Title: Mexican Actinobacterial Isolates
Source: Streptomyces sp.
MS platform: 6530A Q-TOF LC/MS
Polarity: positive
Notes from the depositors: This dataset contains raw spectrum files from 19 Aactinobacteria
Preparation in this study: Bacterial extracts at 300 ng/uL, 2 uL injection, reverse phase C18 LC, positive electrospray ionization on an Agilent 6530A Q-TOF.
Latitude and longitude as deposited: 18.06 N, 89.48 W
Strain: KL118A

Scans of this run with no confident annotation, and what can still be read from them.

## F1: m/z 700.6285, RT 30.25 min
[55.018, 1000] = C3H3O+
[71.084, 125] = C5H11+
[89.003, 129]
[143.017, 134] = C6H7O2S+
[164.005, 151]
[168.871, 147]
[419.950, 65]
[632.142, 126]
Assignment: Tentative composition C42H86NO4S+. Estimated probability 0.54.
Possible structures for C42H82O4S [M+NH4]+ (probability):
octadecyl 3-(3-octadecoxy-3-oxopropyl)sulfanylpropanoate, CCCCCCCCCCCCCCCCCCOC(=O)CCSCCC(=O)OCCCCCCCCCCCCCCCCCC (0.23)
none of these (0.77)

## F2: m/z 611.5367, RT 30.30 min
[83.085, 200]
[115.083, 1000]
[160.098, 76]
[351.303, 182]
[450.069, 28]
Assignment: Tentative composition C36H71N2O5+.

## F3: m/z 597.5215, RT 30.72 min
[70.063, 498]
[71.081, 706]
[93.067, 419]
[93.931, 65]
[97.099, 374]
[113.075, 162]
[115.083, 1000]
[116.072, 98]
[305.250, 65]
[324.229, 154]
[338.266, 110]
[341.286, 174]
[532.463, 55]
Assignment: Tentative composition C35H69N2O5+.

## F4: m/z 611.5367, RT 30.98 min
[70.066, 1000] = C4H8N+
[115.085, 342] = C5H11N2O+
[151.149, 184] = C11H19+
[311.302, 51] = C19H39N2O+
[499.809, 78]
Assignment: Tentative composition C36H71N2O5+. Estimated probability 0.72.
Possible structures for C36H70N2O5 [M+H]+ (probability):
5-amino-2-(9-decanoyloxyhenicosanoylamino)pentanoic acid, CCCCCCCCCCCCC(CCCCCCCC(=O)NC(CCCN)C(=O)O)OC(=O)CCCCCCCCC (0.10)
5-amino-2-(7-henicosanoyloxydecanoylamino)pentanoic acid, CCCCCCCCCCCCCCCCCCCCC(=O)OC(CCC)CCCCCC(=O)NC(CCCN)C(=O)O (0.04)
none of these (0.86)

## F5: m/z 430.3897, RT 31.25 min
[57.077, 163]
[106.072, 217]
[311.293, 1000] = C20H39O2+
[312.066, 45]
Assignment: Tentative composition C25H52NO4+. Estimated probability 0.71.

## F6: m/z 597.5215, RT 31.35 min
[55.967, 48]
[70.062, 647]
[115.086, 1000] = C5H11N2O+
[208.195, 172]
[305.242, 234] = C15H33N2O4+
[324.264, 229]
[324.324, 47] = C21H42NO+
[427.357, 345] = C24H47N2O4+
Assignment: Tentative composition C35H69N2O5+. Estimated probability 0.68.
Possible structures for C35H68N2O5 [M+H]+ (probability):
5-amino-2-(9-undecanoyloxynonadecanoylamino)pentanoic acid, CCCCCCCCCCC(=O)OC(CCCCCCCCCC)CCCCCCCC(=O)NC(CCCN)C(=O)O (0.27)
5-amino-2-(7-icosanoyloxydecanoylamino)pentanoic acid, CCCCCCCCCCCCCCCCCCCC(=O)OC(CCC)CCCCCC(=O)NC(CCCN)C(=O)O (0.10)
5-amino-2-(9-dodecanoyloxyoctadecanoylamino)pentanoic acid, CCCCCCCCCCCC(=O)OC(CCCCCCCCC)CCCCCCCC(=O)NC(CCCN)C(=O)O (0.06)
5-amino-2-(9-decanoyloxyicosanoylamino)pentanoic acid, CCCCCCCCCCCC(CCCCCCCC(=O)NC(CCCN)C(=O)O)OC(=O)CCCCCCCCC (0.05)
5-amino-2-(7-nonadecanoyloxyundecanoylamino)pentanoic acid, CCCCCCCCCCCCCCCCCCC(=O)OC(CCCC)CCCCCC(=O)NC(CCCN)C(=O)O (0.05)
none of these (0.47)

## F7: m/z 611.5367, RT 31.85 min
[70.064, 673] = C4H8N+
[85.101, 1000] = C6H13+
[87.087, 399]
[115.082, 177]
[115.853, 68]
[128.875, 98]
[133.097, 358] = C5H13N2O2+
[142.041, 55]
[333.293, 218] = C21H37N2O+
[351.278, 265]
Assignment: Tentatively 5-amino-2-(9-decanoyloxyhenicosanoylamino)pentanoic acid, CCCCCCCCCCCCC(CCCCCCCC(=O)NC(CCCN)C(=O)O)OC(=O)CCCCCCCCC or a related isomer (C36H70N2O5, [M+H]+). Class: Carboxylic acids and derivatives. Estimated probability 0.51.
Possible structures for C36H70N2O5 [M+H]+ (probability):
CCCCCCCCCCCCCC(=O)OC(CCCCCCCC)CCCCCCCC(=O)NC(CCCN)C(=O)O (0.26)
5-amino-2-(7-henicosanoyloxydecanoylamino)pentanoic acid, CCCCCCCCCCCCCCCCCCCCC(=O)OC(CCC)CCCCCC(=O)NC(CCCN)C(=O)O (0.18)
5-amino-2-(9-decanoyloxyhenicosanoylamino)pentanoic acid, CCCCCCCCCCCCC(CCCCCCCC(=O)NC(CCCN)C(=O)O)OC(=O)CCCCCCCCC (0.08)
5-amino-2-(9-undecanoyloxyicosanoylamino)pentanoic acid, CCCCCCCCCCCC(CCCCCCCC(=O)NC(CCCN)C(=O)O)OC(=O)CCCCCCCCCC (0.06)
5-amino-2-(7-icosanoyloxyundecanoylamino)pentanoic acid, CCCCCCCCCCCCCCCCCCCC(=O)OC(CCCC)CCCCCC(=O)NC(CCCN)C(=O)O (0.05)
none of these (0.37)

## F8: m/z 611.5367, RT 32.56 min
[83.147, 73]
[115.086, 1000] = C5H11N2O+
[116.107, 146] = C6H14NO+
[141.591, 102]
[352.279, 421]
Assignment: C36H71N2O5+; most likely C36H70N2O5 as [M+H]+. No structure assigned. This scan alone may not settle the call. Estimated probability 0.70.
Possible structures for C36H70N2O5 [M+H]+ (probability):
CCCCCCCCCCCCCC(=O)OC(CCCCCCCC)CCCCCCCC(=O)NC(CCCN)C(=O)O (0.15)
5-amino-2-(9-decanoyloxyhenicosanoylamino)pentanoic acid, CCCCCCCCCCCCC(CCCCCCCC(=O)NC(CCCN)C(=O)O)OC(=O)CCCCCCCCC (0.06)
5-amino-2-(9-undecanoyloxyicosanoylamino)pentanoic acid, CCCCCCCCCCCC(CCCCCCCC(=O)NC(CCCN)C(=O)O)OC(=O)CCCCCCCCCC (0.06)
5-amino-2-(7-henicosanoyloxydecanoylamino)pentanoic acid, CCCCCCCCCCCCCCCCCCCCC(=O)OC(CCC)CCCCCC(=O)NC(CCCN)C(=O)O (0.04)
5-amino-2-(9-dodecanoyloxynonadecanoylamino)pentanoic acid, CCCCCCCCCCCC(=O)OC(CCCCCCCCCC)CCCCCCCC(=O)NC(CCCN)C(=O)O (0.03)
none of these (0.66)

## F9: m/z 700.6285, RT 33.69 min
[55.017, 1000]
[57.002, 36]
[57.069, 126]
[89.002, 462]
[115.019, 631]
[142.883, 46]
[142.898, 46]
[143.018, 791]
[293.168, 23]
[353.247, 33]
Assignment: Fragments with one fitting formula: 57.069 C4H9+, 55.017 C3H3O+.

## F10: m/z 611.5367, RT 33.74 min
[57.072, 13]
[70.066, 528] = C4H8N+
[71.087, 101]
[73.044, 128]
[75.048, 33]
[79.052, 15]
[81.067, 77]
[83.086, 23]
[97.101, 14]
[109.100, 24]
[115.085, 1000] = C5H11N2O+
[115.882, 18]
[141.060, 28]
[147.059, 112]
[148.065, 28]
[221.072, 21]
[263.208, 32]
[266.997, 10]
[305.286, 41] = C21H37O+
[347.305, 14]
[351.292, 76] = C22H39O3+
[352.288, 104] = C21H38NO3+
[352.804, 51]
[357.313, 86] = C20H41N2O3+
[370.306, 52]
[448.875, 16]
[537.601, 18]
[576.619, 19]
Assignment: Tentatively NAOrn 15:0/16:0, CCCCCCCCCCCCCCC(=O)OC(CCCCCCCC)CCCCCCC(=O)NC(CCCN)C(=O)O or a related isomer (C36H70N2O5, [M+H]+). Estimated probability 0.68.

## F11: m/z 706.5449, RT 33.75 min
[55.053, 58] = C4H7+
[57.072, 699]
[58.072, 498]
[67.052, 138] = C5H7+
[69.069, 440] = C5H9+
[70.050, 56]
[71.085, 1000] = C5H11+
[72.091, 253]
[77.036, 170]
[81.069, 152] = C6H9+
[83.085, 520] = C6H11+
[85.097, 282]
[95.083, 500]
[97.102, 304] = C7H13+
[98.984, 222] = H4O4P+
[99.112, 95]
[109.097, 353]
[111.115, 201] = C8H15+
[123.115, 537] = C9H15+
[137.095, 160] = C9H13O+
[137.134, 279] = C10H17+
[139.142, 124]
[159.060, 188]
[165.157, 43]
[166.156, 239]
[212.128, 190] = C11H18NO3+
[258.171, 172] = C13H24NO4+
[282.277, 99] = C18H36NO+
[313.273, 269] = C19H37O3+
[564.481, 130]
[565.504, 168]
[566.182, 125]
[600.036, 66]
Assignment: Tentative composition C38H77NO8P+. Class: Glycerophospholipids. Estimated probability 0.75.

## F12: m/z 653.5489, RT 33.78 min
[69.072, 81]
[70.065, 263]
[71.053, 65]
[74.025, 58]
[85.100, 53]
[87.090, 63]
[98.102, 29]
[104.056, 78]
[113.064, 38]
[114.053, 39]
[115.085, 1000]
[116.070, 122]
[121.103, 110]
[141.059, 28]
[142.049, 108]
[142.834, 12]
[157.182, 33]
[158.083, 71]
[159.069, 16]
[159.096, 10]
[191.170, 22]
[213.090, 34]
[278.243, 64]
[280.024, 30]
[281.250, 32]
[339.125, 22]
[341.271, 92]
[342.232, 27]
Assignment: Fragments with one fitting formula: 121.103 C9H13+, 116.070 C5H10NO2+, 115.085 C5H11N2O+, 87.090 C4H11N2+, 85.100 C6H13+, 74.025 C2H4NO2+, 70.065 C4H8N+.

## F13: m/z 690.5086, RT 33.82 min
[55.054, 280] = C4H7+
[57.070, 269] = C4H9+
[67.050, 214]
[69.067, 1000]
[79.055, 879] = C6H7+
[81.068, 900] = C6H9+
[89.059, 282]
[93.069, 588] = C7H9+
[95.093, 784]
[97.096, 368]
[109.096, 475]
[135.118, 236] = C10H15+
[149.131, 54] = C11H17+
[177.158, 210]
[211.201, 244]
[254.239, 149]
[265.252, 456] = C18H33O+
[268.263, 345] = C17H34NO+
[290.107, 90]
[308.288, 246]
[427.932, 175]
[470.223, 125]
[549.480, 275]
Assignment: Composition C37H73NO8P+; not identified further. Class: Glycerophospholipids. Estimated probability 1.00.

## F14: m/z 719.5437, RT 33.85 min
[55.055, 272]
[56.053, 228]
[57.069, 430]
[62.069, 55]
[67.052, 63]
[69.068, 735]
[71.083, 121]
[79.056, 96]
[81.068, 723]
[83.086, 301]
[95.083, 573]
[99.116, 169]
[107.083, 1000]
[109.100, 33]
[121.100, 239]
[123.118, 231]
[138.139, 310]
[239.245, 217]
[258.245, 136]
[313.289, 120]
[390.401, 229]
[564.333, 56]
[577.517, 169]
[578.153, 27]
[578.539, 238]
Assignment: Fragments with one fitting formula: 123.118 C9H15+, 99.116 C7H15+, 83.086 C6H11+, 69.068 C5H9+, 57.069 C4H9+, 55.055 C4H7+.

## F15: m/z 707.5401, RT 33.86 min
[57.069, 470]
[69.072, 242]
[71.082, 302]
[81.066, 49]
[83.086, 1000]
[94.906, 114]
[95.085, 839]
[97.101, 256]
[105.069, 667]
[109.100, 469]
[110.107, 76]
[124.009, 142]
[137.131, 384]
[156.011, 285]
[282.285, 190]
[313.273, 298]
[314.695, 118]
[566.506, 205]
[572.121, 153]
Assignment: Fragments with one fitting formula: 97.101 C7H13+, 83.086 C6H11+, 57.069 C4H9+. Formula candidates: C42H76O6P+ (73% of fragment height).

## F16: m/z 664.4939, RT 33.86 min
[57.070, 145] = C4H9+
[67.054, 663] = C5H7+
[71.082, 954]
[85.100, 1000] = C6H13+
[97.099, 362] = C7H13+
[111.116, 601] = C8H15+
[123.111, 185]
[129.055, 73] = C6H9O3+
[151.149, 266] = C11H19+
[299.261, 175]
[524.402, 66] = C27H59NO6P+
[524.508, 47]
Assignment: C35H71NO8P+; most likely C35H70NO8P as [M+H]+. No structure assigned. Class: Glycerophospholipids. Estimated probability 0.79.
